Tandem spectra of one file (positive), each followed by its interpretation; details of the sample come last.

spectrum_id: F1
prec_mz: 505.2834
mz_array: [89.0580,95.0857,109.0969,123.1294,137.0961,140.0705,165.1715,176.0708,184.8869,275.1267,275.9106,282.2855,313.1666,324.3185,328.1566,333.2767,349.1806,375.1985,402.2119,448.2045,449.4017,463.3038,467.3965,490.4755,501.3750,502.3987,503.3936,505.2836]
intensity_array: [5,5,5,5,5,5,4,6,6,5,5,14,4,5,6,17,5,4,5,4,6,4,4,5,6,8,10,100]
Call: Low-mass fragments fit 140.0705 C7H10NO2+, 137.0961 C9H13O+, 95.0857 C7H11+. Formula: undetermined. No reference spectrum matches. It comes off at 10.1 min.

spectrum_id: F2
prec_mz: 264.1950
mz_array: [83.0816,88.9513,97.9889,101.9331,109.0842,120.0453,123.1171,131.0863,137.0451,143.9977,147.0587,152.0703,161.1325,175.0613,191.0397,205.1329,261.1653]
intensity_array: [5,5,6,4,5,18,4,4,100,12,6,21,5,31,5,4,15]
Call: Ion formula C16H26NO2+; adduct and structure open. This scan alone may not settle the call. Much of the strong signal is not assigned to this ion. It comes off at 7.9 min.

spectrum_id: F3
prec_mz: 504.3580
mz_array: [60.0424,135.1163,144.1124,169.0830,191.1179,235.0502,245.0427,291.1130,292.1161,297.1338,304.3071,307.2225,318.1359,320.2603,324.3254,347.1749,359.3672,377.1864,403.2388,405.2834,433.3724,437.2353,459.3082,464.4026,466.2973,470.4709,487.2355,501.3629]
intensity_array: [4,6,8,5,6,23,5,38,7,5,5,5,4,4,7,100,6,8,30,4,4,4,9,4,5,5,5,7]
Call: Tentatively bis(2,4-ditert-butylphenyl) ethyl phosphite, CCOP(Oc1ccc(C(C)(C)C)cc1C(C)(C)C)Oc1ccc(C(C)(C)C)cc1C(C)(C)C (C30H47O3P, [M+NH4]+). Confidence 0.58. It comes off at 10.2 min.
Possible structures for C30H47O3P [M+NH4]+ (probability): bis(2,4-ditert-butylphenyl) ethyl phosphite, CCOP(Oc1ccc(C(C)(C)C)cc1C(C)(C)C)Oc1ccc(C(C)(C)C)cc1C(C)(C)C (58%) | other (42%)

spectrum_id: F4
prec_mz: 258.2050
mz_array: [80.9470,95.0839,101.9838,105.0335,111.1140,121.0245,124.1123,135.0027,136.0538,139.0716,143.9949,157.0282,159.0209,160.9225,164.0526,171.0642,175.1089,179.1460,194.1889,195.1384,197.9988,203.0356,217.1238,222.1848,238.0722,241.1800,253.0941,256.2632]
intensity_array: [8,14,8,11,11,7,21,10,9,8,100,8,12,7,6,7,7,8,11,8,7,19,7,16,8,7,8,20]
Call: Neutral losses: CH2O2 + H2O to 194.1889. Low-mass fragments fit 124.1123 C8H14N+. Formula: undetermined. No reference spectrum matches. It comes off at 4.9 min.

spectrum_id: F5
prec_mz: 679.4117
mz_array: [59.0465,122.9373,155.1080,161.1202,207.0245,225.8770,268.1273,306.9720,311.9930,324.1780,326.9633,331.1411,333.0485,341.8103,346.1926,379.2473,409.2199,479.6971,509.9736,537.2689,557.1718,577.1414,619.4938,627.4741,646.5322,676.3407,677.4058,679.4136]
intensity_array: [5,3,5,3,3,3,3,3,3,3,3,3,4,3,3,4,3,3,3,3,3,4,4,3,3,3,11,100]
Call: Ion formula probably C39H60NaO8+. This ion alone may not settle the call. It comes off at 8.7 min.

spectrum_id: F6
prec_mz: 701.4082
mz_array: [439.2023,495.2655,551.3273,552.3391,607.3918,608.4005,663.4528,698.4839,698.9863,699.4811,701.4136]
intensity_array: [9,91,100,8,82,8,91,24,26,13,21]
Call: Ion formula probably C42H63KO4P+. This ion alone may not settle the call. It comes off at 11.2 min.

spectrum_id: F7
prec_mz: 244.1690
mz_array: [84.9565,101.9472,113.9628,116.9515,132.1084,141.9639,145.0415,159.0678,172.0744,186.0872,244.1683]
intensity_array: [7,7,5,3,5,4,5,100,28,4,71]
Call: [M+H]+ of C16H21NO: HHQ, CCCCCCCc1cc(=O)c2ccccc2[nH]1. This scan alone may not settle the call. Confidence 0.93. It comes off at 5.1 min.
Possible structures for C16H21NO [M+H]+ (probability): HHQ, CCCCCCCc1cc(=O)c2ccccc2[nH]1 (93%) | other (7%)

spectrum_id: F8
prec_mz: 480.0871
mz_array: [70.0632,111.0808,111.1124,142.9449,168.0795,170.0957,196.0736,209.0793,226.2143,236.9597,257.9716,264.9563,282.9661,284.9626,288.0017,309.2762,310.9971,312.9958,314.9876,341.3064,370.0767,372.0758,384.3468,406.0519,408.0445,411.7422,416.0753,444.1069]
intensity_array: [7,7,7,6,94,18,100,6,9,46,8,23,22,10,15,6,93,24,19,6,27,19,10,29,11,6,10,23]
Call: Fragment formulas: 310.9971 C13H9Cl2N2O3+, 168.0795 C12H10N+. Ion formula C25H20Cl2N3O3+; adduct and structure open. Confidence 0.95. It comes off at 7.7 min.

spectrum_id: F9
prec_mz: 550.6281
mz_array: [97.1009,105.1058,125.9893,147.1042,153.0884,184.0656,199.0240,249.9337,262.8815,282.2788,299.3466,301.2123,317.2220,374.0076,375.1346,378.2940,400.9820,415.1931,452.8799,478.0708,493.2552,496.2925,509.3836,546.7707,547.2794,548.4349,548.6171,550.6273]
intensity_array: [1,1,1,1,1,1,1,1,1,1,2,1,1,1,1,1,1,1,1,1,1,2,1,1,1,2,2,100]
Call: Ion formula probably C38H80N+. It comes off at 9.3 min.

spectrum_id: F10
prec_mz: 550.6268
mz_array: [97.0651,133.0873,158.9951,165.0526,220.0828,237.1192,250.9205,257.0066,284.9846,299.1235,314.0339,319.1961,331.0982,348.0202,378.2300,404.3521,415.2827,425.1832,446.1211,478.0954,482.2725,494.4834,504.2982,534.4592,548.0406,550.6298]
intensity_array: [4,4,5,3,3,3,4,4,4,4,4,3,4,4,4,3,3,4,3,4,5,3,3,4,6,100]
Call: Ion formula probably C38H80N+. It comes off at 8.7 min.

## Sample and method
Instrument: impact
Preparation in this study: Cultures extracted with 1:1 ethyl acetate/methanol, dried, resuspended in methanol with glycocholic acid, diluted 10-fold. Bruker Maxis II qTOF, Agilent UPLC, Kinetex C18, 9 min water-acetonitrile gradient with 0.1% formic acid, positive mode data-dependent MS/MS.
This injection: time: 72 h; medium: SCFM1; run type: medium control
Study: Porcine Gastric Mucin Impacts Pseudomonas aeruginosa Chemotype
